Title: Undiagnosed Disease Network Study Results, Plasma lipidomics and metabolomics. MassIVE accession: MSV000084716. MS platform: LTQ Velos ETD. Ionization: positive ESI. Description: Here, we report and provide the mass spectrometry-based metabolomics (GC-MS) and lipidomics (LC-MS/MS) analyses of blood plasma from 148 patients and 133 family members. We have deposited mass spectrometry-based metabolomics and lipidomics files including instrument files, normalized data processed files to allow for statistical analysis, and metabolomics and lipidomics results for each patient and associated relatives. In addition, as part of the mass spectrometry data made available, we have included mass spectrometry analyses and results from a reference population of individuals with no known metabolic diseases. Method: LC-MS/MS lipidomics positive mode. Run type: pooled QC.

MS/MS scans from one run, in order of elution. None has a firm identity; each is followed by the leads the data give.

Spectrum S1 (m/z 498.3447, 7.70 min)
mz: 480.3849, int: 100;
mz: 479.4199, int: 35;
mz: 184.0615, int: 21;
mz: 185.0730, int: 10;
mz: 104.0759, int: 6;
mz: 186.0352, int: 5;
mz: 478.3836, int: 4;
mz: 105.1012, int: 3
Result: Ion formula probably C27H48NO7+. A better scan would help confirm this. Some main peaks are unassigned, so the spectrum may be mixed.

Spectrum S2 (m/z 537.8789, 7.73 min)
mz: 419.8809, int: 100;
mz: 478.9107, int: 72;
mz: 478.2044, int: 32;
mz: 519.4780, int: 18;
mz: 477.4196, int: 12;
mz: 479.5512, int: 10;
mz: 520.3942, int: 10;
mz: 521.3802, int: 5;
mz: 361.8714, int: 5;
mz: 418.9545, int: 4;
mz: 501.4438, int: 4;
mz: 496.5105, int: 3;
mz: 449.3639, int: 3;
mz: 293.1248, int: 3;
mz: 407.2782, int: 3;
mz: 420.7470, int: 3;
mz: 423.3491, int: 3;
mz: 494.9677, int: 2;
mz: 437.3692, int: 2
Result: Likely inorganic or metal-containing ion. A better scan would help confirm this. Confidence 0.78.

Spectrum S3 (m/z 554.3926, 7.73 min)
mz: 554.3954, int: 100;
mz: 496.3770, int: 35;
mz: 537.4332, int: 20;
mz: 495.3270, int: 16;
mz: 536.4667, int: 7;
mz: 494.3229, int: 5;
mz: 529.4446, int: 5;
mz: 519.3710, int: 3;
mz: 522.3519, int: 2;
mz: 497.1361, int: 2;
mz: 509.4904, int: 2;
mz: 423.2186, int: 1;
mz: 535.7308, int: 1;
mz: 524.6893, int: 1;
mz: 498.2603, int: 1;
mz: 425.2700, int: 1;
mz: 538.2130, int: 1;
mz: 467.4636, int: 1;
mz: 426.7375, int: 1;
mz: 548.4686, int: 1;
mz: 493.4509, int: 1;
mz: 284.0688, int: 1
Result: Ion formula probably C26H57N3O7P+. A better scan would help confirm this.

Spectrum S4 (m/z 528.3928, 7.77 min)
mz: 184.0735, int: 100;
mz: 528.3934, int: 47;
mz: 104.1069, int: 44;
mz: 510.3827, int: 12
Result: Tentative formulas, best first: C28H55N3O4P+ (score 0.13, explains 94%). Precursor loses H2O to 510.3827. Low-mass fragments fit 104.1069 C5H14NO+. Often a marker: 104.1069 (choline); isomers are possible.

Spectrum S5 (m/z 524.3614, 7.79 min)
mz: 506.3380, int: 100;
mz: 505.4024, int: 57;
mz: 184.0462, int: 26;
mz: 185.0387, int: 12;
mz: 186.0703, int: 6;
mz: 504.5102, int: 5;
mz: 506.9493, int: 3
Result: Ion formula probably C26H53NO7P+. Class: Glycerophospholipids. The selected precursor is its M+2 isotope peak. Confidence 0.88.

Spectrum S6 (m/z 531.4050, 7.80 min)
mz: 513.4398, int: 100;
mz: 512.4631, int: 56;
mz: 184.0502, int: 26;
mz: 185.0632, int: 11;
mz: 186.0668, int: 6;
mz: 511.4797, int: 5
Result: Ion formula probably C33H55O5+. A better scan would help confirm this. Some main peaks are unassigned, so the spectrum may be mixed.

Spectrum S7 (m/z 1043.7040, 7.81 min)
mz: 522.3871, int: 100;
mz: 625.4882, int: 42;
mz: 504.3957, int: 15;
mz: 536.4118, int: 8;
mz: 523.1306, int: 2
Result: Ion formula probably C52H105N2O14P2+. A better scan would help confirm this. Some main peaks are unassigned, so the spectrum may be mixed.

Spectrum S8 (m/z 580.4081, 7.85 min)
mz: 522.3671, int: 100 (C25H53N3O6P+ (loss of C3H6O));
mz: 525.1970, int: 13;
mz: 562.4971, int: 4;
mz: 563.3913, int: 3
Result: Ion formula probably C28H59N3O7P+. A better scan would help confirm this. Confidence 0.72.

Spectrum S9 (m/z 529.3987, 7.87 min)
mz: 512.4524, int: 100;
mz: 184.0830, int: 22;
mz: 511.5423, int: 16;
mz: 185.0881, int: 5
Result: Ion formula probably C32H53N2O4+. A better scan would help confirm this. Some main peaks are unassigned, so the spectrum may be mixed.

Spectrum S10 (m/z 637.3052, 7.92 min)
mz: 581.2427, int: 100 (C29H43O8P2+ (loss of C4H8));
mz: 525.1805, int: 38 (C25H35O8P2+ (loss of C8H16));
mz: 393.0866, int: 17 (C15H23O8P2+);
mz: 637.3059, int: 13 (C33H51O8P2+ precursor);
mz: 337.0239, int: 7 (C11H15O8P2+);
mz: 469.1180, int: 5 (C21H27O8P2+ (loss of C12H24))
Result: Ion formula probably C33H51O8P2+. This ion alone may not settle the call. Confidence 0.67.

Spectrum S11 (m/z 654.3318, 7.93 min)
mz: 581.2424, int: 100 (C29H43O8P2+ (loss of C4H11N));
mz: 637.3059, int: 44 (C33H51O8P2+ (loss of NH3));
mz: 525.1801, int: 28 (C25H35O8P2+ (loss of C8H19N));
mz: 598.2726, int: 18;
mz: 654.3286, int: 18 (C33H54NO8P2+ precursor);
mz: 369.1831, int: 17 (C19H30O5P+);
mz: 184.0734, int: 15 (C5H15NO4P+);
mz: 393.0858, int: 13 (C15H23O8P2+);
mz: 143.8227, int: 3;
mz: 305.0381, int: 3;
mz: 270.8067, int: 3;
mz: 302.1714, int: 3;
mz: 104.8873, int: 3;
mz: 338.3168, int: 3
Result: Ion formula probably C33H54NO8P2+. Confidence 0.58.
Possible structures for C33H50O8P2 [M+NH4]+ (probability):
  CC(C)(C)c1ccc(OP2(=O)OCC3(CO2)COP(=O)(Oc2ccc(C(C)(C)C)cc2C(C)(C)C)OC3)c(C(C)(C)C)c1, p=0.33
  something else, p=0.67

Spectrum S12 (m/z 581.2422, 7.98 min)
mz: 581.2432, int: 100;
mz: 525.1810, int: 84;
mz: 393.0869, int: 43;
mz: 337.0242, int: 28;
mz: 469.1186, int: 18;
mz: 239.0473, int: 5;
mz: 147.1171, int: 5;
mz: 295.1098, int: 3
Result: Tentative formulas, best first: C29H43O8P2+ (score 0.18, explains 100%). Precursor loses C4H8 to 525.1810. Low-mass fragments fit 147.1171 C11H15+.

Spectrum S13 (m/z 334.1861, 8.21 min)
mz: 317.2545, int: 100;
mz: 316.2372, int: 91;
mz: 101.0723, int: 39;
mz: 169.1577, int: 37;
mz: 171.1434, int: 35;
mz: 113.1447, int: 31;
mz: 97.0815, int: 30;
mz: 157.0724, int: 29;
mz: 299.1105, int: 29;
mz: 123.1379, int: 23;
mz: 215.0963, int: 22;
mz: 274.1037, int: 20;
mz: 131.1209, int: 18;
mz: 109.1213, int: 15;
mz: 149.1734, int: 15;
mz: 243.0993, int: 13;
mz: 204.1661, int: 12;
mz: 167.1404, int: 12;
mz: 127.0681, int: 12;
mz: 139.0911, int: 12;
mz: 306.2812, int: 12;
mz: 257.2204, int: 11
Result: No confident match or formula.

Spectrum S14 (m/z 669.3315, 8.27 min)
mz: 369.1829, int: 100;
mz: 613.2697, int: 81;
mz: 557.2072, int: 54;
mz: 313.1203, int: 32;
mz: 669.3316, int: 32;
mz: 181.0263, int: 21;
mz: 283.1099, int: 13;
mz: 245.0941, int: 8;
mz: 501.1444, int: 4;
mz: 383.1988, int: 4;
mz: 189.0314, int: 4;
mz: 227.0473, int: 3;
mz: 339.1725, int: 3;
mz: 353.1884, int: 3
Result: Tentative formulas, best first: C41H46N2NaO5+ (score 0.12, explains 100%). Precursor loses C4H8 to 613.2697.

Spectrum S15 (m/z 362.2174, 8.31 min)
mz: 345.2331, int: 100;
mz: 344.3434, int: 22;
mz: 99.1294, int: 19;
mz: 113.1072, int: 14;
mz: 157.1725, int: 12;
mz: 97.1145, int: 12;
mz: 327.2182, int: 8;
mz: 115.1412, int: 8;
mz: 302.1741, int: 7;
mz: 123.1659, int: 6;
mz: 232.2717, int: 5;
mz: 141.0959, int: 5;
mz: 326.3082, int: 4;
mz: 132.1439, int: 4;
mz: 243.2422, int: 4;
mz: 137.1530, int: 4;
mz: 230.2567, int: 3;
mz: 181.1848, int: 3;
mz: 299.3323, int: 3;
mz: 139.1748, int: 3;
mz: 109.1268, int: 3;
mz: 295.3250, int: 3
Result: Composition C17H32NO7+; not identified further. A better scan would help confirm this.

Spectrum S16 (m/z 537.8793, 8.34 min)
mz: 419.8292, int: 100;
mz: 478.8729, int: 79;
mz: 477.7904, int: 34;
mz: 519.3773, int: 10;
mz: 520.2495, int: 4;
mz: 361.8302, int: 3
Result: Likely inorganic or metal-containing ion. Confidence 0.80.

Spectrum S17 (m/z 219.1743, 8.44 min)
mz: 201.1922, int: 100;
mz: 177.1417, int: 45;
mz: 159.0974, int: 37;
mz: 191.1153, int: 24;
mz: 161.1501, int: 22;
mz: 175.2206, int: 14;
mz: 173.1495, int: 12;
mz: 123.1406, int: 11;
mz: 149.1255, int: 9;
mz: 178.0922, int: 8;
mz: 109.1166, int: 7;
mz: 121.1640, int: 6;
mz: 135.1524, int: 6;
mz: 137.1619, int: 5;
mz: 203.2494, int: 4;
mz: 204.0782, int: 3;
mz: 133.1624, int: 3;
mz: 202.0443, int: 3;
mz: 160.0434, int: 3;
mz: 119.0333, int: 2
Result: Ion formula probably C15H23O+. A better scan would help confirm this. Some main peaks are unassigned, so the spectrum may be mixed.

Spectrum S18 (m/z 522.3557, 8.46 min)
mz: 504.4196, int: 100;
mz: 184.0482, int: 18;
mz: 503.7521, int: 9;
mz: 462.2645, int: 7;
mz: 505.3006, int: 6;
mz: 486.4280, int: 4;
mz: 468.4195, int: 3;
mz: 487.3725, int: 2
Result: Composition C26H53NO7P+; not identified further. A better scan would help confirm this. Some main peaks are unassigned, so the spectrum may be mixed.

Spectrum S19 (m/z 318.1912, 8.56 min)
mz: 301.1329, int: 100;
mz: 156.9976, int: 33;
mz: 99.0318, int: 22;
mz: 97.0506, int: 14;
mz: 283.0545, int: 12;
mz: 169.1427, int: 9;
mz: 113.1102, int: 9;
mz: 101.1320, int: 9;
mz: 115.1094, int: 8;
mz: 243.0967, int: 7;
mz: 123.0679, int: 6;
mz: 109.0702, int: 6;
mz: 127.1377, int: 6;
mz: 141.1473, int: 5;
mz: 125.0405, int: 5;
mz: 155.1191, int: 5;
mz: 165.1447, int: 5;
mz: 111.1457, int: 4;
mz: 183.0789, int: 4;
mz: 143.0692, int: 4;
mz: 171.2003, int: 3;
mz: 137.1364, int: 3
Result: Composition C15H28NO6+; not identified further. A better scan would help confirm this. Some main peaks are unassigned, so the spectrum may be mixed.

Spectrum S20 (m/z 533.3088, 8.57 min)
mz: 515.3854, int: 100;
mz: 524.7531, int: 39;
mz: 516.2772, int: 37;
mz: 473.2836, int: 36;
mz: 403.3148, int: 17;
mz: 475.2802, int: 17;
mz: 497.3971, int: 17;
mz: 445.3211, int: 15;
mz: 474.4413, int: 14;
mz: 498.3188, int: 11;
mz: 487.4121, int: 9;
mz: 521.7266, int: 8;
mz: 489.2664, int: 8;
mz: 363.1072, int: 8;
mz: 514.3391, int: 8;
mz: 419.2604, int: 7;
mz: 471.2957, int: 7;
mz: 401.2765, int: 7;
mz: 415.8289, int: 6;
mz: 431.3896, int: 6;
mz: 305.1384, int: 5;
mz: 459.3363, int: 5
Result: Ion formula probably C28H46NaO8+. A better scan would help confirm this.

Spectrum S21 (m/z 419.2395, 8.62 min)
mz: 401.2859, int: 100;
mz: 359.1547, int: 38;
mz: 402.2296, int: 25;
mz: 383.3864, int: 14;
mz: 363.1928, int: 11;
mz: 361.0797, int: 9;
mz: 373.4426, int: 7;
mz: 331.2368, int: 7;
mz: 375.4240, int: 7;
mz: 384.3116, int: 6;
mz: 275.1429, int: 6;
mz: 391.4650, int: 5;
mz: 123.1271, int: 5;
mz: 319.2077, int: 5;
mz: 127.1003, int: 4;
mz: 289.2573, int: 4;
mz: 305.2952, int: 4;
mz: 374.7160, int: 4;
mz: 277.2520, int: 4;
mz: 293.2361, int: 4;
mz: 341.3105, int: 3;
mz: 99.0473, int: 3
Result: Ion formula probably C22H36NaO6+. A better scan would help confirm this.

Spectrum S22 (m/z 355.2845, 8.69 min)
mz: 355.2833, int: 100 (C21H39O4+ precursor);
mz: 263.2376, int: 67 (C18H31O+ (loss of C3H8O3));
mz: 245.2269, int: 63 (C18H29+ (loss of C3H10O4));
mz: 285.0101, int: 47;
mz: 337.2751, int: 33 (C21H37O3+ (loss of H2O));
mz: 109.1012, int: 30 (C8H13+);
mz: 267.1200, int: 23;
mz: 123.1168, int: 21 (C9H15+);
mz: 95.0855, int: 21 (C7H11+);
mz: 266.9995, int: 20;
mz: 163.1482, int: 18 (C12H19+ (loss of C9H20O4));
mz: 149.1328, int: 18 (C11H17+);
mz: 121.1014, int: 15 (C9H13+);
mz: 223.0940, int: 14;
mz: 97.1012, int: 14 (C7H13+);
mz: 151.1479, int: 13 (C11H19+);
mz: 135.1170, int: 13 (C10H15+);
mz: 209.0786, int: 11;
mz: 123.0420, int: 11;
mz: 161.1329, int: 11 (C12H17+ (loss of C9H22O4));
mz: 199.0731, int: 10;
mz: 111.1167, int: 9 (C8H15+)
Result: A weak lead: MG 18:2, C21H38O4, [M+H]+. Confidence 0.66.
